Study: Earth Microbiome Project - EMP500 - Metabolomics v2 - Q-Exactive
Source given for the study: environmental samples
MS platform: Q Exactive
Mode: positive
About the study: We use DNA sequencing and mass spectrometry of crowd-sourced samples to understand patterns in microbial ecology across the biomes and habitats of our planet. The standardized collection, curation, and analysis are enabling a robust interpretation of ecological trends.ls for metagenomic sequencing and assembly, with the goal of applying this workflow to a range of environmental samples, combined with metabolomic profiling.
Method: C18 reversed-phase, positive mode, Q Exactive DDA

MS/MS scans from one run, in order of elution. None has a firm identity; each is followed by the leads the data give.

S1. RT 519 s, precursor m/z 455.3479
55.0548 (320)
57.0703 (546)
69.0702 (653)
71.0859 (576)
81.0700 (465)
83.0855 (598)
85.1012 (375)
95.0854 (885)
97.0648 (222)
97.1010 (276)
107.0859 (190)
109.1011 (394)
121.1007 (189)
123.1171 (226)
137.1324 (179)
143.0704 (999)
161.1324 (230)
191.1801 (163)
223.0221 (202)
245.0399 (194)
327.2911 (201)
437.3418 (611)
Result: Tentative formulas, best first: C25H47N2O5+ 0.70. If C25H47N2O5+: assigned ions: 191.1801 C14H23+, 161.1324 C12H17+, 143.0704 C7H11O3+, 137.1324 C10H17+, 123.1171 C9H15+, 121.1007 C9H13+, 109.1011 C8H13+, 107.0859 C8H11+, 97.1010 C7H13+, 97.0648 C6H9O+, 95.0854 C7H11+, 85.1012 C6H13+, 83.0855 C6H11+, 81.0700 C6H9+, 71.0859 C5H11+, 69.0702 C5H9+, 57.0703 C4H9+, 55.0548 C4H7+. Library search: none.

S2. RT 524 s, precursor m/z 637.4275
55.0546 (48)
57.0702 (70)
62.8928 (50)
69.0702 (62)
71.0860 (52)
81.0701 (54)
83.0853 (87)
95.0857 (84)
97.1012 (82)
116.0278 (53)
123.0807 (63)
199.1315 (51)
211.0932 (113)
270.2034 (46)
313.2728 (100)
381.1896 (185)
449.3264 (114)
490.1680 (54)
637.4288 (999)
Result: Ion formula probably C34H62NaO9+. This spectrum alone may not be enough to confirm it.
Peak assignments: m/z 55.0546 C4H7+; m/z 57.0702 C4H9+; m/z 69.0702 C5H9+; m/z 71.0860 C5H11+; m/z 81.0701 C6H9+; m/z 83.0853 C6H11+; m/z 95.0857 C7H11+; m/z 97.1012 C7H13+; m/z 123.0807 C8H11O+; m/z 211.0932 C9H16NaO4+; m/z 313.2728 C19H37O3+; m/z 381.1896 C18H30NaO7+; m/z 449.3264 C27H45O5+ loss of C7H17NaO4; m/z 637.4288 C34H62NaO9+ precursor

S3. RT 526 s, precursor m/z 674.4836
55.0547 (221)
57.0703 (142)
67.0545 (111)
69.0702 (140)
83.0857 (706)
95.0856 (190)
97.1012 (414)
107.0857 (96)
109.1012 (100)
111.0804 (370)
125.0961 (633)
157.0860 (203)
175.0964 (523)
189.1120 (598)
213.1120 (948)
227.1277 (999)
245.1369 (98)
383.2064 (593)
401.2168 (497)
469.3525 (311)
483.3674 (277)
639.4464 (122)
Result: Ion formula probably C36H68NO10+.
Peak assignments: m/z 55.0547 C4H7+; m/z 57.0703 C4H9+; m/z 67.0545 C5H7+; m/z 69.0702 C5H9+; m/z 83.0857 C6H11+; m/z 95.0856 C7H11+; m/z 97.1012 C7H13+; m/z 107.0857 C8H11+; m/z 109.1012 C8H13+; m/z 111.0804 C7H11O+; m/z 125.0961 C8H13O+; m/z 157.0860 C8H13O3+; m/z 175.0964 C8H15O4+; m/z 189.1120 C9H17O4+; m/z 213.1120 C11H17O4+; m/z 227.1277 C12H19O4+; m/z 401.2168 C20H33O8+; m/z 469.3525 C27H49O6+; m/z 483.3674 C28H51O6+ loss of C8H17NO4; m/z 639.4464 C36H63O9+ loss of H2O + NH3

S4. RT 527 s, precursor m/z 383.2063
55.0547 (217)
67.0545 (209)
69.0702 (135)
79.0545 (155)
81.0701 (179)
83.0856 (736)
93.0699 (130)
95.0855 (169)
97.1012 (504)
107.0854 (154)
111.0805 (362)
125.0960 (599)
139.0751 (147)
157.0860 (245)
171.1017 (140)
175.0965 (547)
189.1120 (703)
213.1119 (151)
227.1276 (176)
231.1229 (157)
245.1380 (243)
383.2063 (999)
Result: Ion formula probably C20H31O7+. This scan alone may not settle the call.
Peak assignments: m/z 55.0547 C4H7+; m/z 67.0545 C5H7+; m/z 69.0702 C5H9+; m/z 79.0545 C6H7+; m/z 81.0701 C6H9+; m/z 83.0856 C6H11+; m/z 93.0699 C7H9+; m/z 95.0855 C7H11+; m/z 97.1012 C7H13+; m/z 107.0854 C8H11+; m/z 111.0805 C7H11O+; m/z 125.0960 C8H13O+; m/z 139.0751 C8H11O2+; m/z 157.0860 C8H13O3+; m/z 171.1017 C9H15O3+; m/z 175.0965 C8H15O4+; m/z 189.1120 C9H17O4+ loss of C11H14O3; m/z 213.1119 C11H17O4+ loss of C9H14O3; m/z 227.1276 C12H19O4+ loss of C8H12O3; m/z 231.1229 C11H19O5+ loss of C9H12O2; m/z 245.1380 C12H21O5+ loss of C8H10O2; m/z 383.2063 C20H31O7+ precursor

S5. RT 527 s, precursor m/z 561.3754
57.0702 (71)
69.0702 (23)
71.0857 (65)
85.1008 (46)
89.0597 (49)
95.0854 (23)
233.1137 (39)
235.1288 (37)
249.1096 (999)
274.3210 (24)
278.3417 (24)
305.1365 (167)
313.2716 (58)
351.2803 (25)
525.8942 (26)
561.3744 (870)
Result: Ion formula probably C31H54NaO7+.
Peak assignments: m/z 57.0702 C4H9+; m/z 71.0857 C5H11+; m/z 85.1008 C6H13+; m/z 249.1096 C12H18NaO4+; m/z 305.1365 C15H22NaO5+; m/z 561.3744 C31H54NaO7+ precursor

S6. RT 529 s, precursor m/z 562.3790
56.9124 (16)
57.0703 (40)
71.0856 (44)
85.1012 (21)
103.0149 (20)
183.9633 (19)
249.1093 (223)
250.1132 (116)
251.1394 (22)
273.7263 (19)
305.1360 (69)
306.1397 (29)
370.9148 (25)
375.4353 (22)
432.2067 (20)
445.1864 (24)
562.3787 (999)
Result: Fragments with one fitting formula: 85.1012 C6H13+, 71.0856 C5H11+, 57.0703 C4H9+. No formula scored well. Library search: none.

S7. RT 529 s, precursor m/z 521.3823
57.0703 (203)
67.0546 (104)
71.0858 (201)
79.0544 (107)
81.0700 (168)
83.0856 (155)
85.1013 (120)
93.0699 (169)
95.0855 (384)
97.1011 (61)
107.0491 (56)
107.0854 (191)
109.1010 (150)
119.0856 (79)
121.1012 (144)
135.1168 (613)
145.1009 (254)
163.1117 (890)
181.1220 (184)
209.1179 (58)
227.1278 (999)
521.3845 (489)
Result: Ion formula probably C31H53O6+.
Peak assignments: m/z 57.0703 C4H9+; m/z 67.0546 C5H7+; m/z 71.0858 C5H11+; m/z 79.0544 C6H7+; m/z 81.0700 C6H9+; m/z 83.0856 C6H11+; m/z 85.1013 C6H13+; m/z 93.0699 C7H9+; m/z 95.0855 C7H11+; m/z 97.1011 C7H13+; m/z 107.0491 C7H7O+; m/z 107.0854 C8H11+; m/z 109.1010 C8H13+; m/z 119.0856 C9H11+; m/z 121.1012 C9H13+; m/z 135.1168 C10H15+; m/z 145.1009 C11H13+; m/z 163.1117 C11H15O+; m/z 181.1220 C11H17O2+; m/z 209.1179 C12H17O3+; m/z 227.1278 C12H19O4+; m/z 521.3845 C31H53O6+ precursor

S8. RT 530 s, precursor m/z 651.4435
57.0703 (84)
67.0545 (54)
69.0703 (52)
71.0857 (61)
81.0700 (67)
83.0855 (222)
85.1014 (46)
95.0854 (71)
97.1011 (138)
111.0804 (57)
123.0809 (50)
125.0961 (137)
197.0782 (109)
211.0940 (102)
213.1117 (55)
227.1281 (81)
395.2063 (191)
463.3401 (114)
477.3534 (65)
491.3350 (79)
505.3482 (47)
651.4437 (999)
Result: Ion formula probably C35H64NaO9+.
Peak assignments: m/z 57.0703 C4H9+; m/z 67.0545 C5H7+; m/z 69.0703 C5H9+; m/z 71.0857 C5H11+; m/z 81.0700 C6H9+; m/z 83.0855 C6H11+; m/z 85.1014 C6H13+; m/z 95.0854 C7H11+; m/z 97.1011 C7H13+; m/z 111.0804 C7H11O+; m/z 123.0809 C8H11O+; m/z 125.0961 C8H13O+; m/z 197.0782 C8H14NaO4+; m/z 211.0940 C9H16NaO4+; m/z 213.1117 C11H17O4+; m/z 227.1281 C12H19O4+; m/z 477.3534 C27H50NaO5+ loss of C8H14O4; m/z 491.3350 C27H48NaO6+ loss of C8H16O3; m/z 505.3482 C28H50NaO6+ loss of C7H14O3; m/z 651.4437 C35H64NaO9+ precursor

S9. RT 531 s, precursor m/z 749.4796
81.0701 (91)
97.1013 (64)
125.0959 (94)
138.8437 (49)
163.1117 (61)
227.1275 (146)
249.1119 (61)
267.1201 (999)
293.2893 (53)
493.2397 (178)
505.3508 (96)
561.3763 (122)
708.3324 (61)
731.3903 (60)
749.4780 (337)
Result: Ion formula probably C40H70NaO11+.
Peak assignments: m/z 81.0701 C6H9+; m/z 97.1013 C7H13+; m/z 125.0959 C8H13O+; m/z 163.1117 C11H15O+; m/z 227.1275 C12H19O4+; m/z 249.1119 C14H17O4+; m/z 267.1201 C12H20NaO5+; m/z 493.2397 C24H38NaO9+; m/z 561.3763 C31H54NaO7+ loss of C9H16O4; m/z 749.4780 C40H70NaO11+ precursor

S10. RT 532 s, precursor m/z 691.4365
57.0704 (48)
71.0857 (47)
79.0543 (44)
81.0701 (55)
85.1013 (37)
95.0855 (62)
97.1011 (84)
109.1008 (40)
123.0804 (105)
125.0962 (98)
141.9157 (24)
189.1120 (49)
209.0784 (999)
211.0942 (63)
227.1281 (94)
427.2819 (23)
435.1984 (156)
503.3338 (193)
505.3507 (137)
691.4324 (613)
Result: Fragments with one fitting formula: 125.0962 C8H13O+, 123.0804 C8H11O+, 97.1011 C7H13+, 95.0855 C7H11+, 81.0701 C6H9+. No formula scored well. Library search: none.

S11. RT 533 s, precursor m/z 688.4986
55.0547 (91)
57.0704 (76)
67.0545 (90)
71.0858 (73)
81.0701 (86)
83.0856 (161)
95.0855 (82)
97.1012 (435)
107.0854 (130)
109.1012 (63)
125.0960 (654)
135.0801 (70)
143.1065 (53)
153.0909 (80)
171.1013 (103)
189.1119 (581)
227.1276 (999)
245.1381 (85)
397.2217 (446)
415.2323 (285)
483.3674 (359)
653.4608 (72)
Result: Ion formula probably C37H70NO10+.
Peak assignments: m/z 55.0547 C4H7+; m/z 57.0704 C4H9+; m/z 67.0545 C5H7+; m/z 71.0858 C5H11+; m/z 81.0701 C6H9+; m/z 83.0856 C6H11+; m/z 95.0855 C7H11+; m/z 97.1012 C7H13+; m/z 107.0854 C8H11+; m/z 109.1012 C8H13+; m/z 125.0960 C8H13O+; m/z 135.0801 C9H11O+; m/z 143.1065 C8H15O2+; m/z 153.0909 C9H13O2+; m/z 171.1013 C9H15O3+; m/z 189.1119 C9H17O4+; m/z 227.1276 C12H19O4+; m/z 245.1381 C12H21O5+; m/z 415.2323 C21H35O8+; m/z 483.3674 C28H51O6+; m/z 653.4608 C37H65O9+ loss of H2O + NH3

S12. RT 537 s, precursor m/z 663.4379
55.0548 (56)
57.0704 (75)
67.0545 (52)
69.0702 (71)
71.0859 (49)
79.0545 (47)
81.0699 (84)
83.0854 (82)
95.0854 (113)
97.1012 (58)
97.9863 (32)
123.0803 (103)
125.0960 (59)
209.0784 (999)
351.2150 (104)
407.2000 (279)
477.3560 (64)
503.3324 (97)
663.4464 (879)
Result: Fragments with one fitting formula: 125.0960 C8H13O+, 123.0803 C8H11O+, 97.1012 C7H13+, 95.0854 C7H11+, 83.0854 C6H11+, 81.0699 C6H9+, 69.0702 C5H9+, 67.0545 C5H7+, 57.0704 C4H9+. No formula scored well. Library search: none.

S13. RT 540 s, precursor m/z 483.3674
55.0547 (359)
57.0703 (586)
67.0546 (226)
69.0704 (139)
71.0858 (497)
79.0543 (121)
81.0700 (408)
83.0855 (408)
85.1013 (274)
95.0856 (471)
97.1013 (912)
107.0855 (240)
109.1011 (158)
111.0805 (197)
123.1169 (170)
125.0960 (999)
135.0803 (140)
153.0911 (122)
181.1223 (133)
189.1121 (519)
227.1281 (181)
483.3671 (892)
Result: Ion formula probably C28H51O6+. Another ion of the same compound would help confirm this.
Peak assignments: m/z 55.0547 C4H7+; m/z 57.0703 C4H9+; m/z 67.0546 C5H7+; m/z 69.0704 C5H9+; m/z 71.0858 C5H11+; m/z 79.0543 C6H7+; m/z 81.0700 C6H9+; m/z 83.0855 C6H11+; m/z 85.1013 C6H13+; m/z 95.0856 C7H11+; m/z 97.1013 C7H13+; m/z 107.0855 C8H11+; m/z 109.1011 C8H13+; m/z 111.0805 C7H11O+; m/z 123.1169 C9H15+; m/z 125.0960 C8H13O+; m/z 135.0803 C9H11O+; m/z 153.0911 C9H13O2+; m/z 181.1223 C11H17O2+; m/z 189.1121 C9H17O4+; m/z 227.1281 C12H19O4+; m/z 483.3671 C28H51O6+ precursor

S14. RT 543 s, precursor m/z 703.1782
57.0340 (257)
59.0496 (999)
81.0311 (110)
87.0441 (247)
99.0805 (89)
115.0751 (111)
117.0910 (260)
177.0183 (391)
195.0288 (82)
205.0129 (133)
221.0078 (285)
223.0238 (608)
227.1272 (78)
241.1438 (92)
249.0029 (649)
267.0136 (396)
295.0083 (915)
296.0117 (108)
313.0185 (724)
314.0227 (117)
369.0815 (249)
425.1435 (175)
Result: Fragments with one fitting formula: 117.0910 C6H13O2+, 115.0751 C6H11O2+, 99.0805 C6H11O+, 87.0441 C4H7O2+, 59.0496 C3H7O+, 57.0340 C3H5O+. Tentative formulas, best first: C38H32NaO12+ 0.21; C23H35N4O21+ 0.12. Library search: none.

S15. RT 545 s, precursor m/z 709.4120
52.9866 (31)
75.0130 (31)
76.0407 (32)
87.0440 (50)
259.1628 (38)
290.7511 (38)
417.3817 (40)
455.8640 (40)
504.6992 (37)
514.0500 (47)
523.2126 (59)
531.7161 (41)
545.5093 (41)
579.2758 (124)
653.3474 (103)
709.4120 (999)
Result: Fragments with one fitting formula: 87.0440 C4H7O2+. Tentative formulas, best first: C33H61N2O14+ 0.08. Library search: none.

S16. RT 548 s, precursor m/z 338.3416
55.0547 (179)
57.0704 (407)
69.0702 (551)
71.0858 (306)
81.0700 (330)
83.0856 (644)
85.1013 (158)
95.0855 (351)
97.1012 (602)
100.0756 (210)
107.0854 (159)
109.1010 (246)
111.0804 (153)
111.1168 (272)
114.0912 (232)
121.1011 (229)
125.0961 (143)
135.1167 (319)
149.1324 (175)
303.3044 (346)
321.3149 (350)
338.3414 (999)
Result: C22H44NO+; most likely C22H43NO as [M+H]+. No structure assigned. Class: Fatty Acyls.
Peak assignments: m/z 55.0547 C4H7+; m/z 57.0704 C4H9+; m/z 69.0702 C5H9+; m/z 71.0858 C5H11+; m/z 81.0700 C6H9+; m/z 83.0856 C6H11+; m/z 85.1013 C6H13+; m/z 95.0855 C7H11+; m/z 97.1012 C7H13+; m/z 100.0756 C5H10NO+; m/z 107.0854 C8H11+; m/z 109.1010 C8H13+; m/z 111.0804 C7H11O+; m/z 111.1168 C8H15+; m/z 114.0912 C6H12NO+; m/z 121.1011 C9H13+; m/z 125.0961 C8H13O+; m/z 135.1167 C10H15+; m/z 149.1324 C11H17+ loss of C11H27NO; m/z 303.3044 C22H39+ loss of H2O + NH3; m/z 321.3149 C22H41O+ loss of NH3; m/z 338.3414 C22H44NO+ precursor

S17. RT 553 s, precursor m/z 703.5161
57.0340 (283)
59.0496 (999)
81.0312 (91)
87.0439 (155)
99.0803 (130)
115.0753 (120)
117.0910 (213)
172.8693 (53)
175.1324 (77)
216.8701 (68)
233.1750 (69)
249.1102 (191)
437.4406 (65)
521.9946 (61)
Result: Fragments with one fitting formula: 117.0910 C6H13O2+, 115.0753 C6H11O2+, 99.0803 C6H11O+, 87.0439 C4H7O2+, 59.0496 C3H7O+, 57.0340 C3H5O+. No formula scored well. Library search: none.

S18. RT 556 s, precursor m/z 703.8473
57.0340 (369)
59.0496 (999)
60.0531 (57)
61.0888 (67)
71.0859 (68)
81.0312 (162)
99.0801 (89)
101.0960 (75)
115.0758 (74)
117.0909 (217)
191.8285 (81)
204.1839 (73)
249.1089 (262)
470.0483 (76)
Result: Fragments with one fitting formula: 117.0909 C6H13O2+, 115.0758 C6H11O2+, 101.0960 C6H13O+, 99.0801 C6H11O+, 71.0859 C5H11+, 59.0496 C3H7O+, 57.0340 C3H5O+. No formula scored well. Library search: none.

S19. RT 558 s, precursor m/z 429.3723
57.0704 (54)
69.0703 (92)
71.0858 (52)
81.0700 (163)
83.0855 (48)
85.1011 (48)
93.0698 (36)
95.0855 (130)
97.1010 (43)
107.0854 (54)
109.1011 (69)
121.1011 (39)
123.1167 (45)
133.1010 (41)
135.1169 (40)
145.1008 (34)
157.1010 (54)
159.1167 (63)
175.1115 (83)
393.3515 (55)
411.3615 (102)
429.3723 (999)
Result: Tentatively CCC(CCC(C)C1CCC2C3C(=O)C=C4CC(O)CCC4(C)C3CCC12C)C(C)C or a related isomer (C29H48O2, [M+H]+). Class: Steroids and steroid derivatives.
Possible structures for C29H48O2 [M+H]+ (probability): CCC(CCC(C)C1CCC2C3C(=O)C=C4CC(O)CCC4(C)C3CCC12C)C(C)C 0.40; Stigmastane-3,6-dione, CCC(CCC(C)C1CCC2C3CC(=O)C4CC(=O)CCC4(C)C3CCC12C)C(C)C 0.08; CCC(CCC(C)C1CCC2C3C(C=O)=C4CC(O)CCC4(C)C3CCC12C)C(C)C 0.04; CCC(CCC(C)C1CCC2C3C(=O)C(=O)C4CCCCC4(C)C3CCC12C)C(C)C 0.03; other 0.45
Peak assignments: m/z 57.0704 C4H9+; m/z 69.0703 C5H9+; m/z 71.0858 C5H11+; m/z 81.0700 C6H9+; m/z 83.0855 C6H11+; m/z 85.1011 C6H13+; m/z 93.0698 C7H9+; m/z 95.0855 C7H11+; m/z 97.1010 C7H13+; m/z 107.0854 C8H11+; m/z 109.1011 C8H13+; m/z 121.1011 C9H13+; m/z 123.1167 C9H15+; m/z 133.1010 C10H13+; m/z 135.1169 C10H15+; m/z 145.1008 C11H13+; m/z 157.1010 C12H13+; m/z 159.1167 C12H15+; m/z 175.1115 C12H15O+; m/z 393.3515 C29H45+ loss of 2 H2O; m/z 411.3615 C29H47O+ loss of H2O; m/z 429.3723 C29H49O2+ precursor

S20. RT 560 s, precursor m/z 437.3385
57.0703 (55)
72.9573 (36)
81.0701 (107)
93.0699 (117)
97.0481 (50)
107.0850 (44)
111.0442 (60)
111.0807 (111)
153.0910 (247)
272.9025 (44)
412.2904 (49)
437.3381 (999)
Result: Ion formula probably C28H46NaO2+. Another ion of the same compound would help confirm this.
Peak assignments: m/z 57.0703 C4H9+; m/z 81.0701 C6H9+; m/z 93.0699 C7H9+; m/z 107.0850 C8H11+; m/z 111.0442 C6H7O2+; m/z 111.0807 C7H11O+; m/z 153.0910 C9H13O2+; m/z 437.3381 C28H46NaO2+ precursor

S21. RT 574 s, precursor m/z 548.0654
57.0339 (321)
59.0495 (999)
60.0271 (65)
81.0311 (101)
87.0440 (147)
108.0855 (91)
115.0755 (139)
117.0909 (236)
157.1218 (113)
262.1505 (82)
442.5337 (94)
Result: Fragments with one fitting formula: 117.0909 C6H13O2+, 115.0755 C6H11O2+, 87.0440 C4H7O2+, 59.0495 C3H7O+, 57.0339 C3H5O+. No formula scored well. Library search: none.

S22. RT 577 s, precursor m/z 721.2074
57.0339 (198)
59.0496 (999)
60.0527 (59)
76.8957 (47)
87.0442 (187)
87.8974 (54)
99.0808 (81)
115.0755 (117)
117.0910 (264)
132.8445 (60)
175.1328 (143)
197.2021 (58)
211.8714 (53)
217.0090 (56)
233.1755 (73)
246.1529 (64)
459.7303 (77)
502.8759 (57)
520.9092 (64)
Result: Tentative formulas, best first: C44H33O10+ 0.52. Top candidate: [M+H]+ of C44H32O10. If C44H33O10+: main product ions: 117.0910 C6H13O2+, 115.0755 C6H11O2+, 99.0808 C6H11O+, 87.0442 C4H7O2+, 59.0496 C3H7O+, 57.0339 C3H5O+. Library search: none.
